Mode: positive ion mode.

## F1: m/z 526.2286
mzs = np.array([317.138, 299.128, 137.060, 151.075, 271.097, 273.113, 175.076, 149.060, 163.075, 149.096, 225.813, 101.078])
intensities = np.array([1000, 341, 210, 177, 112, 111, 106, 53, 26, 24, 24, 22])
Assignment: Tentatively 4,7'-Epoxy-3'-methoxy-4',5,9,9'-lignanetetrol 9'-glucoside, COc1cc(C2Oc3c(O)cc(CCCO)cc3C2COC2OC(CO)C(O)C(O)C2O)ccc1O or a related isomer (C25H32O11, [M+NH4]+). Class: 2-arylbenzofuran flavonoids. Observed at 213 s.
Chance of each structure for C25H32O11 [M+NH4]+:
  4,7'-Epoxy-3'-methoxy-4',5,9,9'-lignanetetrol 9'-glucoside, COc1cc(C2Oc3c(O)cc(CCCO)cc3C2COC2OC(CO)C(O)C(O)C2O)ccc1O: 28%
  Massonianoside D, COc1cc(C2Oc3c(O)cc(CCCO)cc3C2CO)ccc1OC1OC(CO)C(O)C(O)C1O: 4%
  something else: 68%
Peak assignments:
  m/z 317.138 C18H21O5+
  m/z 299.128 C18H19O4+
  m/z 273.113 C16H17O4+
  m/z 271.097 C16H15O4+
  m/z 175.076 C11H11O2+
  m/z 151.075 C9H11O2+
  m/z 149.060 C9H9O2+
  m/z 137.060 C8H9O2+

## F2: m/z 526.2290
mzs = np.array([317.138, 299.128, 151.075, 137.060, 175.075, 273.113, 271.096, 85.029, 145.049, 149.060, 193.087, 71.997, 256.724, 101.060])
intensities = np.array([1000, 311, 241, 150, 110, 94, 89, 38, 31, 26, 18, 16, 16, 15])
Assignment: Tentatively 4,7'-Epoxy-3'-methoxy-4',5,9,9'-lignanetetrol 9'-glucoside, COc1cc(C2Oc3c(O)cc(CCCO)cc3C2COC2OC(CO)C(O)C(O)C2O)ccc1O or a related isomer (C25H32O11, [M+NH4]+). Class: 2-arylbenzofuran flavonoids. Observed at 211 s.
Chance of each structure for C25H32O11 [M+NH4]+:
  4,7'-Epoxy-3'-methoxy-4',5,9,9'-lignanetetrol 9'-glucoside, COc1cc(C2Oc3c(O)cc(CCCO)cc3C2COC2OC(CO)C(O)C(O)C2O)ccc1O: 28%
  Massonianoside D, COc1cc(C2Oc3c(O)cc(CCCO)cc3C2CO)ccc1OC1OC(CO)C(O)C(O)C1O: 4%
  something else: 68%
Peak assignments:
  m/z 317.138 C18H21O5+
  m/z 299.128 C18H19O4+
  m/z 273.113 C16H17O4+
  m/z 271.096 C16H15O4+
  m/z 175.075 C11H11O2+
  m/z 151.075 C9H11O2+
  m/z 137.060 C8H9O2+

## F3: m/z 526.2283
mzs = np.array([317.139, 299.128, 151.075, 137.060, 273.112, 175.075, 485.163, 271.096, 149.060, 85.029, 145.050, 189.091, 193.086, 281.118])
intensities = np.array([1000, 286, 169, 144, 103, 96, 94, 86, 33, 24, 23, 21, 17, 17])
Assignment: Tentatively 4,7'-Epoxy-3'-methoxy-4',5,9,9'-lignanetetrol 9'-glucoside, COc1cc(C2Oc3c(O)cc(CCCO)cc3C2COC2OC(CO)C(O)C(O)C2O)ccc1O or a related isomer (C25H32O11, [M+NH4]+). Class: 2-arylbenzofuran flavonoids. Observed at 207 s.
Chance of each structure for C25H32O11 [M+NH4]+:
  4,7'-Epoxy-3'-methoxy-4',5,9,9'-lignanetetrol 9'-glucoside, COc1cc(C2Oc3c(O)cc(CCCO)cc3C2COC2OC(CO)C(O)C(O)C2O)ccc1O: 28%
  Massonianoside D, COc1cc(C2Oc3c(O)cc(CCCO)cc3C2CO)ccc1OC1OC(CO)C(O)C(O)C1O: 4%
  something else: 68%
Peak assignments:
  m/z 317.139 C18H21O5+
  m/z 299.128 C18H19O4+
  m/z 273.112 C16H17O4+
  m/z 271.096 C16H15O4+
  m/z 175.075 C11H11O2+
  m/z 151.075 C9H11O2+
  m/z 137.060 C8H9O2+

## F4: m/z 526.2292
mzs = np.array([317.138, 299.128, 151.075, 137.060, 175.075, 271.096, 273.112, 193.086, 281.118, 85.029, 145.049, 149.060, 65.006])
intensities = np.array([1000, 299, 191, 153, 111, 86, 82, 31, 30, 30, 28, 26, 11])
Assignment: Tentatively 4,7'-Epoxy-3'-methoxy-4',5,9,9'-lignanetetrol 9'-glucoside, COc1cc(C2Oc3c(O)cc(CCCO)cc3C2COC2OC(CO)C(O)C(O)C2O)ccc1O or a related isomer (C25H32O11, [M+NH4]+). Class: 2-arylbenzofuran flavonoids. Observed at 204 s.
Chance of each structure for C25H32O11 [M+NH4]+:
  4,7'-Epoxy-3'-methoxy-4',5,9,9'-lignanetetrol 9'-glucoside, COc1cc(C2Oc3c(O)cc(CCCO)cc3C2COC2OC(CO)C(O)C(O)C2O)ccc1O: 28%
  Massonianoside D, COc1cc(C2Oc3c(O)cc(CCCO)cc3C2CO)ccc1OC1OC(CO)C(O)C(O)C1O: 4%
  something else: 68%
Peak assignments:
  m/z 317.138 C18H21O5+
  m/z 299.128 C18H19O4+
  m/z 273.112 C16H17O4+
  m/z 271.096 C16H15O4+
  m/z 175.075 C11H11O2+
  m/z 151.075 C9H11O2+
  m/z 137.060 C8H9O2+

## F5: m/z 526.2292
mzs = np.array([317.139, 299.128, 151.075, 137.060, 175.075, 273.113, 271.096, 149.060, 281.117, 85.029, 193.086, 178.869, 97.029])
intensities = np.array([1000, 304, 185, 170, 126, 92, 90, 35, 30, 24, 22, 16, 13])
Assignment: Tentatively 4,7'-Epoxy-3'-methoxy-4',5,9,9'-lignanetetrol 9'-glucoside, COc1cc(C2Oc3c(O)cc(CCCO)cc3C2COC2OC(CO)C(O)C(O)C2O)ccc1O or a related isomer (C25H32O11, [M+NH4]+). Class: 2-arylbenzofuran flavonoids. Observed at 203 s.
Chance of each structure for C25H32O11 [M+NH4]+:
  4,7'-Epoxy-3'-methoxy-4',5,9,9'-lignanetetrol 9'-glucoside, COc1cc(C2Oc3c(O)cc(CCCO)cc3C2COC2OC(CO)C(O)C(O)C2O)ccc1O: 28%
  Massonianoside D, COc1cc(C2Oc3c(O)cc(CCCO)cc3C2CO)ccc1OC1OC(CO)C(O)C(O)C1O: 4%
  something else: 68%
Peak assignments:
  m/z 317.139 C18H21O5+
  m/z 299.128 C18H19O4+
  m/z 273.113 C16H17O4+
  m/z 271.096 C16H15O4+
  m/z 175.075 C11H11O2+
  m/z 151.075 C9H11O2+
  m/z 137.060 C8H9O2+

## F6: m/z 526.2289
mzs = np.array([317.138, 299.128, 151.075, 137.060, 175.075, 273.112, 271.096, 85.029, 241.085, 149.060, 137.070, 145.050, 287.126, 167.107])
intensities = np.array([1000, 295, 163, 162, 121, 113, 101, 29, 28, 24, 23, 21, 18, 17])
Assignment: Tentatively 4,7'-Epoxy-3'-methoxy-4',5,9,9'-lignanetetrol 9'-glucoside, COc1cc(C2Oc3c(O)cc(CCCO)cc3C2COC2OC(CO)C(O)C(O)C2O)ccc1O or a related isomer (C25H32O11, [M+NH4]+). Class: 2-arylbenzofuran flavonoids. Observed at 202 s.
Chance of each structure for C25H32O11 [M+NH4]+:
  4,7'-Epoxy-3'-methoxy-4',5,9,9'-lignanetetrol 9'-glucoside, COc1cc(C2Oc3c(O)cc(CCCO)cc3C2COC2OC(CO)C(O)C(O)C2O)ccc1O: 28%
  Massonianoside D, COc1cc(C2Oc3c(O)cc(CCCO)cc3C2CO)ccc1OC1OC(CO)C(O)C(O)C1O: 4%
  something else: 68%
Peak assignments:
  m/z 317.138 C18H21O5+
  m/z 299.128 C18H19O4+
  m/z 273.112 C16H17O4+
  m/z 271.096 C16H15O4+
  m/z 175.075 C11H11O2+
  m/z 151.075 C9H11O2+
  m/z 137.060 C8H9O2+

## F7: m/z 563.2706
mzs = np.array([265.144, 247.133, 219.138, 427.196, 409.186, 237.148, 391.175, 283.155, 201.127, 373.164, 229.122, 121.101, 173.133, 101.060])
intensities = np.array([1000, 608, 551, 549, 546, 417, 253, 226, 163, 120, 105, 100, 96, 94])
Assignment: Likely formula C26H42O13 ([M+H]+, ion C26H43O13+). Observed at 237 s.
Peak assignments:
  m/z 427.196 C21H31O9+
  m/z 283.155 C15H23O5+
  m/z 265.144 C15H21O4+
  m/z 247.133 C15H19O3+
  m/z 237.148 C14H21O3+
  m/z 229.122 C15H17O2+
  m/z 219.138 C14H19O2+
  m/z 201.127 C14H17O+
  m/z 173.133 C13H17+
  m/z 121.101 C9H13+
  m/z 101.060 C5H9O2+

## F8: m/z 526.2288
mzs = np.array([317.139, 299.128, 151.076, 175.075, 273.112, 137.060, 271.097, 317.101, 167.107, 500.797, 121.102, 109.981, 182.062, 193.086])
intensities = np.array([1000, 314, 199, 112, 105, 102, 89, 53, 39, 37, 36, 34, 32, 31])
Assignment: Tentatively 4,7'-Epoxy-3'-methoxy-4',5,9,9'-lignanetetrol 9'-glucoside, COc1cc(C2Oc3c(O)cc(CCCO)cc3C2COC2OC(CO)C(O)C(O)C2O)ccc1O or a related isomer (C25H32O11, [M+NH4]+). Class: 2-arylbenzofuran flavonoids. Observed at 216 s.
Chance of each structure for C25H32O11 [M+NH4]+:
  4,7'-Epoxy-3'-methoxy-4',5,9,9'-lignanetetrol 9'-glucoside, COc1cc(C2Oc3c(O)cc(CCCO)cc3C2COC2OC(CO)C(O)C(O)C2O)ccc1O: 28%
  Massonianoside D, COc1cc(C2Oc3c(O)cc(CCCO)cc3C2CO)ccc1OC1OC(CO)C(O)C(O)C1O: 4%
  something else: 68%
Peak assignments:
  m/z 317.139 C18H21O5+
  m/z 317.101 C17H17O6+
  m/z 299.128 C18H19O4+
  m/z 273.112 C16H17O4+
  m/z 271.097 C16H15O4+
  m/z 175.075 C11H11O2+
  m/z 151.076 C9H11O2+
  m/z 137.060 C8H9O2+

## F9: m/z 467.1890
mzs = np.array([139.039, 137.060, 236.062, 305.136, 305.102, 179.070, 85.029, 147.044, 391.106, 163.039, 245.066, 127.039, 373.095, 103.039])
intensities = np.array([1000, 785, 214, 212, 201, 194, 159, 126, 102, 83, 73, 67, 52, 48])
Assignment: Losses from the precursor: C6H10O5 to 305.136. Low-mass fragments fit 139.039 C7H7O3+, 127.039 C6H7O3+, 85.029 C4H5O2+. Observed at 238 s.

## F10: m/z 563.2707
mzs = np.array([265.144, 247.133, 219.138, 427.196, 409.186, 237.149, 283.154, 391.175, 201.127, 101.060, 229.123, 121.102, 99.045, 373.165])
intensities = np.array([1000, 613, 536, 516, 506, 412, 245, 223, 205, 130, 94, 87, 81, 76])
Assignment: Likely formula C26H42O13 ([M+H]+, ion C26H43O13+). Observed at 238 s.
Peak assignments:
  m/z 427.196 C21H31O9+
  m/z 283.154 C15H23O5+
  m/z 265.144 C15H21O4+
  m/z 247.133 C15H19O3+
  m/z 237.149 C14H21O3+
  m/z 229.123 C15H17O2+
  m/z 219.138 C14H19O2+
  m/z 201.127 C14H17O+
  m/z 121.102 C9H13+
  m/z 101.060 C5H9O2+
  m/z 99.045 C5H7O2+

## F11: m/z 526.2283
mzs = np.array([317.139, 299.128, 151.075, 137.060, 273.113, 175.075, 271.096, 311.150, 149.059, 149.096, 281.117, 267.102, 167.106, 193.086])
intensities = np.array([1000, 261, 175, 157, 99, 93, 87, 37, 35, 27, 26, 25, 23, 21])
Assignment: Tentatively 4,7'-Epoxy-3'-methoxy-4',5,9,9'-lignanetetrol 9'-glucoside, COc1cc(C2Oc3c(O)cc(CCCO)cc3C2COC2OC(CO)C(O)C(O)C2O)ccc1O or a related isomer (C25H32O11, [M+NH4]+). Class: 2-arylbenzofuran flavonoids. Observed at 212 s.
Chance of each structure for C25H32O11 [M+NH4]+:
  4,7'-Epoxy-3'-methoxy-4',5,9,9'-lignanetetrol 9'-glucoside, COc1cc(C2Oc3c(O)cc(CCCO)cc3C2COC2OC(CO)C(O)C(O)C2O)ccc1O: 28%
  Massonianoside D, COc1cc(C2Oc3c(O)cc(CCCO)cc3C2CO)ccc1OC1OC(CO)C(O)C(O)C1O: 4%
  something else: 68%
Peak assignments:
  m/z 317.139 C18H21O5+
  m/z 299.128 C18H19O4+
  m/z 273.113 C16H17O4+
  m/z 271.096 C16H15O4+
  m/z 175.075 C11H11O2+
  m/z 151.075 C9H11O2+
  m/z 137.060 C8H9O2+

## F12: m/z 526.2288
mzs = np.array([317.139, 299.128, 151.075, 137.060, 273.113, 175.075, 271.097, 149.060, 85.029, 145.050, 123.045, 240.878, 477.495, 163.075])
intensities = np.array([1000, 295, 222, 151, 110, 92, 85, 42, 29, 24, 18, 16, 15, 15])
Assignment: Tentatively 4,7'-Epoxy-3'-methoxy-4',5,9,9'-lignanetetrol 9'-glucoside, COc1cc(C2Oc3c(O)cc(CCCO)cc3C2COC2OC(CO)C(O)C(O)C2O)ccc1O or a related isomer (C25H32O11, [M+NH4]+). Class: 2-arylbenzofuran flavonoids. Observed at 209 s.
Chance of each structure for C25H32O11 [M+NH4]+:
  4,7'-Epoxy-3'-methoxy-4',5,9,9'-lignanetetrol 9'-glucoside, COc1cc(C2Oc3c(O)cc(CCCO)cc3C2COC2OC(CO)C(O)C(O)C2O)ccc1O: 28%
  Massonianoside D, COc1cc(C2Oc3c(O)cc(CCCO)cc3C2CO)ccc1OC1OC(CO)C(O)C(O)C1O: 4%
  something else: 68%
Peak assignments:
  m/z 317.139 C18H21O5+
  m/z 299.128 C18H19O4+
  m/z 273.113 C16H17O4+
  m/z 271.097 C16H15O4+
  m/z 175.075 C11H11O2+
  m/z 151.075 C9H11O2+
  m/z 149.060 C9H9O2+
  m/z 137.060 C8H9O2+

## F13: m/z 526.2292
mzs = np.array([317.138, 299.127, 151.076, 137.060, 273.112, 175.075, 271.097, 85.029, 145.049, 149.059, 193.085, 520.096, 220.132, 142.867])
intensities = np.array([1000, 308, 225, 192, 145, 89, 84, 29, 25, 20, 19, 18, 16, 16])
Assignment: Tentatively 4,7'-Epoxy-3'-methoxy-4',5,9,9'-lignanetetrol 9'-glucoside, COc1cc(C2Oc3c(O)cc(CCCO)cc3C2COC2OC(CO)C(O)C(O)C2O)ccc1O or a related isomer (C25H32O11, [M+NH4]+). Class: 2-arylbenzofuran flavonoids. Observed at 210 s.
Chance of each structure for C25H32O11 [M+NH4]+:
  4,7'-Epoxy-3'-methoxy-4',5,9,9'-lignanetetrol 9'-glucoside, COc1cc(C2Oc3c(O)cc(CCCO)cc3C2COC2OC(CO)C(O)C(O)C2O)ccc1O: 28%
  Massonianoside D, COc1cc(C2Oc3c(O)cc(CCCO)cc3C2CO)ccc1OC1OC(CO)C(O)C(O)C1O: 4%
  something else: 68%
Peak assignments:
  m/z 317.138 C18H21O5+
  m/z 299.127 C18H19O4+
  m/z 273.112 C16H17O4+
  m/z 271.097 C16H15O4+
  m/z 175.075 C11H11O2+
  m/z 151.076 C9H11O2+
  m/z 137.060 C8H9O2+

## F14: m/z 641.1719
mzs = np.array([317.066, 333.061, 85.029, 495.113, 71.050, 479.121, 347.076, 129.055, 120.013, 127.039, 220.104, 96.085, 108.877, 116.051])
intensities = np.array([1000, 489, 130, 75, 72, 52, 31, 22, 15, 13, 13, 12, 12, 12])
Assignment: Likely RH-Mpap, COc1cc(O)c2c(=O)c(OC3OC(CO)C(O)C(O)C3OC3OC(CO)C(O)C(O)C3O)c(-c3ccc(O)c(O)c3)oc2c1 or a close isomer (C28H32O17, [M+H]+). Class: Flavonoids. Observed at 221 s.
Peak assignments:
  m/z 495.113 C22H23O13+
  m/z 479.121 C22H23O12+
  m/z 333.061 C16H13O8+
  m/z 317.066 C16H13O7+
  m/z 85.029 C4H5O2+
  m/z 71.050 C4H7O+

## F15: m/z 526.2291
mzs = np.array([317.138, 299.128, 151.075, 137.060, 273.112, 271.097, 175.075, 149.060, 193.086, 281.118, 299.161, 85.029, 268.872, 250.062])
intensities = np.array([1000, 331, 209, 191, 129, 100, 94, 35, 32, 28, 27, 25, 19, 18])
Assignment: Tentatively 4,7'-Epoxy-3'-methoxy-4',5,9,9'-lignanetetrol 9'-glucoside, COc1cc(C2Oc3c(O)cc(CCCO)cc3C2COC2OC(CO)C(O)C(O)C2O)ccc1O or a related isomer (C25H32O11, [M+NH4]+). Class: 2-arylbenzofuran flavonoids. Observed at 205 s.
Chance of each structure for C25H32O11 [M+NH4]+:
  4,7'-Epoxy-3'-methoxy-4',5,9,9'-lignanetetrol 9'-glucoside, COc1cc(C2Oc3c(O)cc(CCCO)cc3C2COC2OC(CO)C(O)C(O)C2O)ccc1O: 28%
  Massonianoside D, COc1cc(C2Oc3c(O)cc(CCCO)cc3C2CO)ccc1OC1OC(CO)C(O)C(O)C1O: 4%
  something else: 68%
Peak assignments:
  m/z 317.138 C18H21O5+
  m/z 299.128 C18H19O4+
  m/z 273.112 C16H17O4+
  m/z 271.097 C16H15O4+
  m/z 175.075 C11H11O2+
  m/z 151.075 C9H11O2+
  m/z 137.060 C8H9O2+

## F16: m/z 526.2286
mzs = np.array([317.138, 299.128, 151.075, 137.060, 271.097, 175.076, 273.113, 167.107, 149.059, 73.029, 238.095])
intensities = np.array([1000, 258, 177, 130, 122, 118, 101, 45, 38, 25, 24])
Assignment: Tentatively 4,7'-Epoxy-3'-methoxy-4',5,9,9'-lignanetetrol 9'-glucoside, COc1cc(C2Oc3c(O)cc(CCCO)cc3C2COC2OC(CO)C(O)C(O)C2O)ccc1O or a related isomer (C25H32O11, [M+NH4]+). Class: 2-arylbenzofuran flavonoids. Observed at 215 s.
Chance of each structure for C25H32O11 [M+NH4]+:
  4,7'-Epoxy-3'-methoxy-4',5,9,9'-lignanetetrol 9'-glucoside, COc1cc(C2Oc3c(O)cc(CCCO)cc3C2COC2OC(CO)C(O)C(O)C2O)ccc1O: 28%
  Massonianoside D, COc1cc(C2Oc3c(O)cc(CCCO)cc3C2CO)ccc1OC1OC(CO)C(O)C(O)C1O: 4%
  something else: 68%
Peak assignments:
  m/z 317.138 C18H21O5+
  m/z 299.128 C18H19O4+
  m/z 273.113 C16H17O4+
  m/z 271.097 C16H15O4+
  m/z 175.076 C11H11O2+
  m/z 167.107 C10H15O2+
  m/z 151.075 C9H11O2+
  m/z 137.060 C8H9O2+

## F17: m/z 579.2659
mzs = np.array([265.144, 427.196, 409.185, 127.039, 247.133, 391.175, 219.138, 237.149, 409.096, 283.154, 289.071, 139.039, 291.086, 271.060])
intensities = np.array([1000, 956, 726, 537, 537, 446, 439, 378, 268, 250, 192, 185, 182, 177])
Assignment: Ion formula probably C27H39N4O10+. The call may need more than this one scan. Observed at 234 s.
Peak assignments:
  m/z 409.185 C21H29O8+
  m/z 391.175 C21H27O7+
  m/z 291.086 C15H15O6+
  m/z 271.060 C15H11O5+
  m/z 247.133 C15H19O3+
  m/z 237.149 C14H21O3+
  m/z 219.138 C14H19O2+
  m/z 139.039 C7H7O3+
  m/z 127.039 C6H7O3+

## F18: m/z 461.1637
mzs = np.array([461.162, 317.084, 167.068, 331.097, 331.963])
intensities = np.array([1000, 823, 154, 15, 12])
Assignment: Ion formula probably C18H30NaO12+. Observed at 204 s.
Peak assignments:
  m/z 461.162 C18H30NaO12+ precursor
  m/z 317.084 C11H18NaO9+
  m/z 167.068 C7H12NaO3+

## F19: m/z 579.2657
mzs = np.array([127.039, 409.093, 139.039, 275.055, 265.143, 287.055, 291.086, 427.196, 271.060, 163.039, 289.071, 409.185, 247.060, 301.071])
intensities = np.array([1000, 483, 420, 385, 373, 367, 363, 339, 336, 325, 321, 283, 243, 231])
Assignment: Low-mass fragments fit 127.039 C6H7O3+. Observed at 230 s.

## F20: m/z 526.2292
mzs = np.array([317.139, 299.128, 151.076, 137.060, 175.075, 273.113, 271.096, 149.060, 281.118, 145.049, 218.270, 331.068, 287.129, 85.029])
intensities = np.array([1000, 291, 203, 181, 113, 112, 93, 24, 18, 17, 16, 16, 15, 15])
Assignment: Tentatively 4,7'-Epoxy-3'-methoxy-4',5,9,9'-lignanetetrol 9'-glucoside, COc1cc(C2Oc3c(O)cc(CCCO)cc3C2COC2OC(CO)C(O)C(O)C2O)ccc1O or a related isomer (C25H32O11, [M+NH4]+). Class: 2-arylbenzofuran flavonoids. Observed at 209 s.
Chance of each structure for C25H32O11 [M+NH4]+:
  4,7'-Epoxy-3'-methoxy-4',5,9,9'-lignanetetrol 9'-glucoside, COc1cc(C2Oc3c(O)cc(CCCO)cc3C2COC2OC(CO)C(O)C(O)C2O)ccc1O: 28%
  Massonianoside D, COc1cc(C2Oc3c(O)cc(CCCO)cc3C2CO)ccc1OC1OC(CO)C(O)C(O)C1O: 4%
  something else: 68%
Peak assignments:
  m/z 317.139 C18H21O5+
  m/z 299.128 C18H19O4+
  m/z 273.113 C16H17O4+
  m/z 271.096 C16H15O4+
  m/z 175.075 C11H11O2+
  m/z 151.076 C9H11O2+
  m/z 137.060 C8H9O2+

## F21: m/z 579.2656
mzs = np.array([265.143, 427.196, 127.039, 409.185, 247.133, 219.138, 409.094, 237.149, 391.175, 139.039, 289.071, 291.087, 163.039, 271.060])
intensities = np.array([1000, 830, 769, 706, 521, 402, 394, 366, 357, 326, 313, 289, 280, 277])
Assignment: Ion formula probably C27H39N4O10+. The call may need more than this one scan. Observed at 233 s.
Peak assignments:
  m/z 409.185 C21H29O8+
  m/z 391.175 C21H27O7+
  m/z 289.071 C15H13O6+
  m/z 271.060 C15H11O5+
  m/z 265.143 C15H21O4+
  m/z 247.133 C15H19O3+
  m/z 237.149 C14H21O3+
  m/z 219.138 C14H19O2+
  m/z 163.039 C9H7O3+
  m/z 139.039 C7H7O3+
  m/z 127.039 C6H7O3+

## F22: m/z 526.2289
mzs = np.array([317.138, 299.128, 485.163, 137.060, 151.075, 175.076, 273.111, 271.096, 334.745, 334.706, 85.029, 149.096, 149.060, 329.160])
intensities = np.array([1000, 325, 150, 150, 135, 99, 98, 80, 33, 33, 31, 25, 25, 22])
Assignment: Tentatively 4,7'-Epoxy-3'-methoxy-4',5,9,9'-lignanetetrol 9'-glucoside, COc1cc(C2Oc3c(O)cc(CCCO)cc3C2COC2OC(CO)C(O)C(O)C2O)ccc1O or a related isomer (C25H32O11, [M+NH4]+). Class: 2-arylbenzofuran flavonoids. Observed at 207 s.
Chance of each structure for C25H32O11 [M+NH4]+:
  4,7'-Epoxy-3'-methoxy-4',5,9,9'-lignanetetrol 9'-glucoside, COc1cc(C2Oc3c(O)cc(CCCO)cc3C2COC2OC(CO)C(O)C(O)C2O)ccc1O: 28%
  Massonianoside D, COc1cc(C2Oc3c(O)cc(CCCO)cc3C2CO)ccc1OC1OC(CO)C(O)C(O)C1O: 4%
  something else: 68%
Peak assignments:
  m/z 317.138 C18H21O5+
  m/z 299.128 C18H19O4+
  m/z 273.111 C16H17O4+
  m/z 271.096 C16H15O4+
  m/z 175.076 C11H11O2+
  m/z 151.075 C9H11O2+
  m/z 137.060 C8H9O2+

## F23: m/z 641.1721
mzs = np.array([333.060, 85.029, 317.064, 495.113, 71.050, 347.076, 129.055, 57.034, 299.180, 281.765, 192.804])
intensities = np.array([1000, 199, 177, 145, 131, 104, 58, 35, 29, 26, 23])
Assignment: Tentatively COc1cc2oc(-c3ccc(O)c(O)c3)c(OC3OC(COC4OC(C)C(O)C(O)C4O)C(O)C(O)C3O)c(=O)c2c(O)c1O or a related isomer (C28H32O17, [M+H]+). Class: Flavonoids. Observed at 223 s.
Peak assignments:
  m/z 495.113 C22H23O13+
  m/z 347.076 C17H15O8+
  m/z 333.060 C16H13O8+
  m/z 317.064 C16H13O7+
  m/z 129.055 C6H9O3+
  m/z 85.029 C4H5O2+
  m/z 71.050 C4H7O+

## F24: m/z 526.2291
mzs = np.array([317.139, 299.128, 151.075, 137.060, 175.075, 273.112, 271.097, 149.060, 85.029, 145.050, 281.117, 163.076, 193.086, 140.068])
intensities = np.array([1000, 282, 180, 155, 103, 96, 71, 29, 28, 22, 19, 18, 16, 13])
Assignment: Tentatively 4,7'-Epoxy-3'-methoxy-4',5,9,9'-lignanetetrol 9'-glucoside, COc1cc(C2Oc3c(O)cc(CCCO)cc3C2COC2OC(CO)C(O)C(O)C2O)ccc1O or a related isomer (C25H32O11, [M+NH4]+). Class: 2-arylbenzofuran flavonoids. Observed at 228 s.
Chance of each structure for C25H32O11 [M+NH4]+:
  4,7'-Epoxy-3'-methoxy-4',5,9,9'-lignanetetrol 9'-glucoside, COc1cc(C2Oc3c(O)cc(CCCO)cc3C2COC2OC(CO)C(O)C(O)C2O)ccc1O: 28%
  Massonianoside D, COc1cc(C2Oc3c(O)cc(CCCO)cc3C2CO)ccc1OC1OC(CO)C(O)C(O)C1O: 4%
  something else: 68%
Peak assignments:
  m/z 317.139 C18H21O5+
  m/z 299.128 C18H19O4+
  m/z 273.112 C16H17O4+
  m/z 271.097 C16H15O4+
  m/z 175.075 C11H11O2+
  m/z 151.075 C9H11O2+
  m/z 137.060 C8H9O2+

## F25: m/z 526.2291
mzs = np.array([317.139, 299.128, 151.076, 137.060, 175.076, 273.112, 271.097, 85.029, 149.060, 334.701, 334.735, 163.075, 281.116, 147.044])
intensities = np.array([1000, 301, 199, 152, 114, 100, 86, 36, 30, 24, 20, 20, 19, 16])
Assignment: Tentatively 4,7'-Epoxy-3'-methoxy-4',5,9,9'-lignanetetrol 9'-glucoside, COc1cc(C2Oc3c(O)cc(CCCO)cc3C2COC2OC(CO)C(O)C(O)C2O)ccc1O or a related isomer (C25H32O11, [M+NH4]+). Class: 2-arylbenzofuran flavonoids. Observed at 239 s.
Chance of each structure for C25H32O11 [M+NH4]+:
  4,7'-Epoxy-3'-methoxy-4',5,9,9'-lignanetetrol 9'-glucoside, COc1cc(C2Oc3c(O)cc(CCCO)cc3C2COC2OC(CO)C(O)C(O)C2O)ccc1O: 28%
  Massonianoside D, COc1cc(C2Oc3c(O)cc(CCCO)cc3C2CO)ccc1OC1OC(CO)C(O)C(O)C1O: 4%
  something else: 68%
Peak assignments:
  m/z 317.139 C18H21O5+
  m/z 299.128 C18H19O4+
  m/z 273.112 C16H17O4+
  m/z 271.097 C16H15O4+
  m/z 175.076 C11H11O2+
  m/z 151.076 C9H11O2+
  m/z 137.060 C8H9O2+

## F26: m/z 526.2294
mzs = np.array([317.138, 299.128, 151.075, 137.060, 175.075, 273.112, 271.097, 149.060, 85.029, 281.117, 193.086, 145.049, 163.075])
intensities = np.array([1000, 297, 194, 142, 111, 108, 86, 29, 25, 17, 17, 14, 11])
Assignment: Tentatively 4,7'-Epoxy-3'-methoxy-4',5,9,9'-lignanetetrol 9'-glucoside, COc1cc(C2Oc3c(O)cc(CCCO)cc3C2COC2OC(CO)C(O)C(O)C2O)ccc1O or a related isomer (C25H32O11, [M+NH4]+). Class: 2-arylbenzofuran flavonoids. Observed at 227 s.
Chance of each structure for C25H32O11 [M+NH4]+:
  4,7'-Epoxy-3'-methoxy-4',5,9,9'-lignanetetrol 9'-glucoside, COc1cc(C2Oc3c(O)cc(CCCO)cc3C2COC2OC(CO)C(O)C(O)C2O)ccc1O: 28%
  Massonianoside D, COc1cc(C2Oc3c(O)cc(CCCO)cc3C2CO)ccc1OC1OC(CO)C(O)C(O)C1O: 4%
  something else: 68%
Peak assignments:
  m/z 317.138 C18H21O5+
  m/z 299.128 C18H19O4+
  m/z 273.112 C16H17O4+
  m/z 271.097 C16H15O4+
  m/z 175.075 C11H11O2+
  m/z 151.075 C9H11O2+
  m/z 137.060 C8H9O2+

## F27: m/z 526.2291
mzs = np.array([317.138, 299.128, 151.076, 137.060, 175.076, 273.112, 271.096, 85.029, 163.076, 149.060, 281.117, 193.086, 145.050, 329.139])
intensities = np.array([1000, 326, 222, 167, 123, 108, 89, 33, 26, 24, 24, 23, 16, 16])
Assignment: Tentatively 4,7'-Epoxy-3'-methoxy-4',5,9,9'-lignanetetrol 9'-glucoside, COc1cc(C2Oc3c(O)cc(CCCO)cc3C2COC2OC(CO)C(O)C(O)C2O)ccc1O or a related isomer (C25H32O11, [M+NH4]+). Class: 2-arylbenzofuran flavonoids. Observed at 225 s.
Chance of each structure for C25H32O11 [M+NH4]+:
  4,7'-Epoxy-3'-methoxy-4',5,9,9'-lignanetetrol 9'-glucoside, COc1cc(C2Oc3c(O)cc(CCCO)cc3C2COC2OC(CO)C(O)C(O)C2O)ccc1O: 28%
  Massonianoside D, COc1cc(C2Oc3c(O)cc(CCCO)cc3C2CO)ccc1OC1OC(CO)C(O)C(O)C1O: 4%
  something else: 68%
Peak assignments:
  m/z 317.138 C18H21O5+
  m/z 299.128 C18H19O4+
  m/z 273.112 C16H17O4+
  m/z 271.096 C16H15O4+
  m/z 175.076 C11H11O2+
  m/z 151.076 C9H11O2+
  m/z 137.060 C8H9O2+

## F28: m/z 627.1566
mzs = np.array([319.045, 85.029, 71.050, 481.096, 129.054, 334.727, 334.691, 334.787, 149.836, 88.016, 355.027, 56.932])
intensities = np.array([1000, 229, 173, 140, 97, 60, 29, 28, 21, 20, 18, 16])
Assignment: Tentatively CC1OC(Oc2c(-c3cc(O)c(O)c(O)c3)oc3cc(OC4OC(CO)C(O)C(O)C4O)cc(O)c3c2=O)C(O)C(O)C1O or a related isomer (C27H30O17, [M+H]+). Class: Flavonoids. Observed at 204 s.
Peak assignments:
  m/z 481.096 C21H21O13+
  m/z 319.045 C15H11O8+
  m/z 129.054 C6H9O3+
  m/z 85.029 C4H5O2+
  m/z 71.050 C4H7O+

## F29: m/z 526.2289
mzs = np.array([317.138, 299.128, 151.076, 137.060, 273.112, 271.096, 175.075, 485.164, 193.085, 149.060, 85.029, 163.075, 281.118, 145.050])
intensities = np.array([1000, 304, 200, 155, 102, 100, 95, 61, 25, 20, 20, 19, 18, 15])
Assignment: Tentatively 4,7'-Epoxy-3'-methoxy-4',5,9,9'-lignanetetrol 9'-glucoside, COc1cc(C2Oc3c(O)cc(CCCO)cc3C2COC2OC(CO)C(O)C(O)C2O)ccc1O or a related isomer (C25H32O11, [M+NH4]+). Class: 2-arylbenzofuran flavonoids. Observed at 206 s.
Chance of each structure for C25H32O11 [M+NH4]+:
  4,7'-Epoxy-3'-methoxy-4',5,9,9'-lignanetetrol 9'-glucoside, COc1cc(C2Oc3c(O)cc(CCCO)cc3C2COC2OC(CO)C(O)C(O)C2O)ccc1O: 28%
  Massonianoside D, COc1cc(C2Oc3c(O)cc(CCCO)cc3C2CO)ccc1OC1OC(CO)C(O)C(O)C1O: 4%
  something else: 68%
Peak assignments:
  m/z 317.138 C18H21O5+
  m/z 299.128 C18H19O4+
  m/z 273.112 C16H17O4+
  m/z 271.096 C16H15O4+
  m/z 175.075 C11H11O2+
  m/z 151.076 C9H11O2+
  m/z 137.060 C8H9O2+

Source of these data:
Organism: Pinus banksiana
Mass spectrometer: Orbitrap Fusion
Sample: material: stem; setting: botanical garden, adult live plants
Dataset: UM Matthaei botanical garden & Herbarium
